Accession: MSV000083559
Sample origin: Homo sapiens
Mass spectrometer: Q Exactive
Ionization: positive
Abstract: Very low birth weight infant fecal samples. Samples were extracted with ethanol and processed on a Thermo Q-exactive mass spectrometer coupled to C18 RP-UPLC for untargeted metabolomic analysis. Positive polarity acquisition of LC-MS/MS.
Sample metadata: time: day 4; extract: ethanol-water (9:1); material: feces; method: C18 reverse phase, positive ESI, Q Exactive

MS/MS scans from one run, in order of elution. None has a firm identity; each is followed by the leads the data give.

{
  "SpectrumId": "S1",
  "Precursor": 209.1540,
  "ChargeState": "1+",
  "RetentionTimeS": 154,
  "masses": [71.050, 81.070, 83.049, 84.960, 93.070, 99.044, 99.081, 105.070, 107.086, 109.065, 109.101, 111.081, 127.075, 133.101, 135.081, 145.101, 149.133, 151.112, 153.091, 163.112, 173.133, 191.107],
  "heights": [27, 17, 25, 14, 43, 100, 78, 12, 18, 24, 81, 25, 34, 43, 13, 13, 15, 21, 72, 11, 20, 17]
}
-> Likely formula C13H20O2 ([M+H]+, ion C13H21O2+). (p = 0.82).
Peak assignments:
- 71.050 C4H7O+
- 81.070 C6H9+
- 83.049 C5H7O+
- 93.070 C7H9+
- 99.044 C5H7O2+
- 99.081 C6H11O+
- 105.070 C8H9+
- 107.086 C8H11+
- 109.065 C7H9O+
- 109.101 C8H13+
- 111.081 C7H11O+ (loss of C6H10O)
- 127.075 C7H11O2+ (loss of C6H10)
- 133.101 C10H13+ (loss of C3H8O2)
- 135.081 C9H11O+ (loss of C4H10O)
- 145.101 C11H13+ (loss of C2H8O2)
- 149.133 C11H17+ (loss of C2H4O2)
- 151.112 C10H15O+ (loss of C3H6O)
- 153.091 C9H13O2+ (loss of C4H8)
- 163.112 C11H15O+ (loss of C2H6O)
- 173.133 C13H17+ (loss of 2 H2O)

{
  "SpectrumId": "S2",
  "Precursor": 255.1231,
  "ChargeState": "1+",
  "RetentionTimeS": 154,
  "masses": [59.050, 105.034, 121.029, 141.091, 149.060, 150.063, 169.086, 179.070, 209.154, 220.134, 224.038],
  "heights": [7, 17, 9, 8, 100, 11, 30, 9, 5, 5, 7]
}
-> Tentatively 2-[2-(2-hydroxyethoxy)ethoxy]ethyl benzoate, O=C(OCCOCCOCCO)c1ccccc1 (C13H18O5, [M+H]+). (p = 0.60).
Possible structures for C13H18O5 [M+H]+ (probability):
- 2-[2-(2-hydroxyethoxy)ethoxy]ethyl benzoate, O=C(OCCOCCOCCO)c1ccccc1, p=60%
- none of these, p=40%
Peak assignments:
- 59.050 C3H7O+
- 105.034 C7H5O+
- 121.029 C7H5O2+
- 141.091 C8H13O2+
- 149.060 C9H9O2+
- 169.086 C9H13O3+ (loss of C4H6O2)
- 179.070 C10H11O3+ (loss of C3H8O2)

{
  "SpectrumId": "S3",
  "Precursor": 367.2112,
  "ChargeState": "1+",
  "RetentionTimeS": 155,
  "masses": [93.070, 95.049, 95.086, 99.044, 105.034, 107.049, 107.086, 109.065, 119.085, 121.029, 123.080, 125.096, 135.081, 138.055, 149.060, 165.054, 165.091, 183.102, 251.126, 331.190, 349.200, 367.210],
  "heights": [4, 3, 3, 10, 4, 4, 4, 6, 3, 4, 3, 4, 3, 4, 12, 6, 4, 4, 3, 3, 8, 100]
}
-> Likely formula C20H30O6 ([M+H]+, ion C20H31O6+). (p = 0.78).
Peak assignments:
- 93.070 C7H9+
- 95.049 C6H7O+
- 95.086 C7H11+
- 99.044 C5H7O2+
- 105.034 C7H5O+
- 107.049 C7H7O+
- 107.086 C8H11+
- 109.065 C7H9O+
- 119.085 C9H11+
- 121.029 C7H5O2+
- 123.080 C8H11O+
- 125.096 C8H13O+
- 135.081 C9H11O+
- 149.060 C9H9O2+
- 165.054 C9H9O3+
- 165.091 C10H13O2+
- 183.102 C10H15O3+
- 331.190 C20H27O4+ (loss of 2 H2O)
- 349.200 C20H29O5+ (loss of H2O)
- 367.210 precursor

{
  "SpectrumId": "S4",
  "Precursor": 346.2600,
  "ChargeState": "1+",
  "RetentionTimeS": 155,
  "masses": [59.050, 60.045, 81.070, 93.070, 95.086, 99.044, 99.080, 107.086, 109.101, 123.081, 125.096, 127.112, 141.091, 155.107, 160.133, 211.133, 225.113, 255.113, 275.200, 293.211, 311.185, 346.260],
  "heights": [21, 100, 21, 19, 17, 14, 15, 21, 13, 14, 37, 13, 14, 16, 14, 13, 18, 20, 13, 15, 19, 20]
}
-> Best ion formula, uncertain: C18H36NO5+. A better scan would help confirm this. (p = 0.70).
Peak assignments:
- 59.050 C3H7O+
- 81.070 C6H9+
- 93.070 C7H9+
- 95.086 C7H11+
- 99.044 C5H7O2+
- 99.080 C6H11O+
- 107.086 C8H11+
- 109.101 C8H13+
- 123.081 C8H11O+
- 125.096 C8H13O+
- 127.112 C8H15O+
- 141.091 C8H13O2+
- 155.107 C9H15O2+
- 160.133 C8H18NO2+
- 275.200 C18H27O2+ (loss of H9NO3)
- 293.211 C18H29O3+ (loss of 2 H2O + NH3)
- 346.260 precursor

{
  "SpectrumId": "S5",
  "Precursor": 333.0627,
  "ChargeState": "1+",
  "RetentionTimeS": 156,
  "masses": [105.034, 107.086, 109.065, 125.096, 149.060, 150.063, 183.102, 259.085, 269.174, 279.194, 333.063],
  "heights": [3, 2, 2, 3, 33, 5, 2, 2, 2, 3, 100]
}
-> Tentatively Sulfadimethoxine, COc1cc(NS(=O)(=O)c2ccc(N)cc2)nc(OC)n1 or a related isomer (C12H14N4O4S, [M+Na]+). This ion alone may not settle the call. (p = 0.70).
Peak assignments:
- 105.034 C7H5O+
- 107.086 C8H11+
- 109.065 C7H9O+
- 125.096 C8H13O+
- 149.060 C9H9O2+
- 333.063 precursor

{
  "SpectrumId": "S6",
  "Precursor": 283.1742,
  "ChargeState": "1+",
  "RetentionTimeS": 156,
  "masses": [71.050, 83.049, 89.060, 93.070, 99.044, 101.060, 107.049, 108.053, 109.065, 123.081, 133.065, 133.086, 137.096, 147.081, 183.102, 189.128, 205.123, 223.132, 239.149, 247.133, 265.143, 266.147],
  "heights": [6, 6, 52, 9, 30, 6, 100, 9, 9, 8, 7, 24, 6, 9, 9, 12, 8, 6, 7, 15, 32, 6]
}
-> [M+H]+ of C12H26O7, probably Hexaethylene glycol, OCCOCCOCCOCCOCCOCCO. A better scan would help confirm this. (p = 0.72).
Possible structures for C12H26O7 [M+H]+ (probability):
- Hexaethylene glycol, OCCOCCOCCOCCOCCOCCO, p=72%
- none of these, p=28%
Peak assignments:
- 71.050 C4H7O+
- 83.049 C5H7O+
- 89.060 C4H9O2+
- 93.070 C7H9+
- 99.044 C5H7O2+
- 101.060 C5H9O2+
- 107.049 C7H7O+
- 109.065 C7H9O+
- 123.081 C8H11O+
- 133.065 C9H9O+
- 133.086 C6H13O3+
- 137.096 C9H13O+
- 147.081 C10H11O+
- 183.102 C10H15O3+
- 239.149 C10H23O6+ (loss of C2H4O)

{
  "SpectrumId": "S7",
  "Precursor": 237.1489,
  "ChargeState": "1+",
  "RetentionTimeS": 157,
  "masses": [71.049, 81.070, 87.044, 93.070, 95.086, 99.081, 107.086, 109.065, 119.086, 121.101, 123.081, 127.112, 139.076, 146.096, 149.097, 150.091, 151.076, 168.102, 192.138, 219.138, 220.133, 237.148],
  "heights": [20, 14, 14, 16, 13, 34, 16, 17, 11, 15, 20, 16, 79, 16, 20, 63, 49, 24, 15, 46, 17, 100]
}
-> Likely formula C14H20O3 ([M+H]+, ion C14H21O3+). (p = 0.85).
Peak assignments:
- 71.049 C4H7O+
- 81.070 C6H9+
- 87.044 C4H7O2+
- 93.070 C7H9+
- 95.086 C7H11+
- 99.081 C6H11O+
- 107.086 C8H11+
- 109.065 C7H9O+
- 119.086 C9H11+
- 121.101 C9H13+
- 123.081 C8H11O+
- 127.112 C8H15O+
- 139.076 C8H11O2+ (loss of C6H10O)
- 149.097 C10H13O+ (loss of C4H8O2)
- 151.076 C9H11O2+ (loss of C5H10O)
- 219.138 C14H19O2+ (loss of H2O)
- 237.148 precursor

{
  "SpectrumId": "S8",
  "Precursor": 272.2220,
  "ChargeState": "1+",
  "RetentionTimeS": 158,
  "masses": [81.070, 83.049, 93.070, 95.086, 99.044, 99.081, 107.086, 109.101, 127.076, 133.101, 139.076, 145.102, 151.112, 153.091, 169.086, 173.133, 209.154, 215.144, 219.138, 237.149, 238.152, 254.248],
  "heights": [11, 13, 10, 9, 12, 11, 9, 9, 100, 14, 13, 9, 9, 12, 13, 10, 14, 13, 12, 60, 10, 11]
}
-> Likely formula C15H26O3 ([M+NH4]+, ion C15H30NO3+). (p = 0.81).
Peak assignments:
- 81.070 C6H9+
- 83.049 C5H7O+
- 93.070 C7H9+
- 95.086 C7H11+
- 99.044 C5H7O2+
- 99.081 C6H11O+
- 107.086 C8H11+
- 109.101 C8H13+
- 127.076 C7H11O2+
- 133.101 C10H13+
- 139.076 C8H11O2+
- 145.102 C11H13+
- 173.133 C13H17+ (loss of C2H13NO3)
- 209.154 C13H21O2+ (loss of C2H9NO)
